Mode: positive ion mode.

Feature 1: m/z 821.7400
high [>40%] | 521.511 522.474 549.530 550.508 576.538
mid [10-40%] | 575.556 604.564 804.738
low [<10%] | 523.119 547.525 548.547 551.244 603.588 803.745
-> Best ion formula, uncertain: C51H98NO6+. The selected precursor is its M+1 isotope peak. Eluted at 3951 s.

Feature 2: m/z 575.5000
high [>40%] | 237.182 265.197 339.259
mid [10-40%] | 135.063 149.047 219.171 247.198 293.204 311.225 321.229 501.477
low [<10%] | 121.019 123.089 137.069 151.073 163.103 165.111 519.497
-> Best ion formula, uncertain: C37H67O4+. A better scan would help confirm this. Eluted at 4050 s.

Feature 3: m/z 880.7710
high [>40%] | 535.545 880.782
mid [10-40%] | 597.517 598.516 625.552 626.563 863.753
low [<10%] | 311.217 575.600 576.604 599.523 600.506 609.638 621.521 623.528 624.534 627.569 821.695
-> Neutral losses: C3H9N to 821.695. Best ion formula, uncertain: C57H102NO5+. Confidence 0.58. Eluted at 4058 s.

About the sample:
Organism: Homo sapiens
Acquired on: LTQ Orbitrap Velos
Preparation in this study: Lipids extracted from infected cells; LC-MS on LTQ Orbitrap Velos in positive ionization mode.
Run details: material: cells; strain: 2B4; time: 60 h post-infection; dose: MOI 5; method: lipidomics, positive ionization, LTQ Orbitrap Velos; treatment: icSARS-CoV infection
Study: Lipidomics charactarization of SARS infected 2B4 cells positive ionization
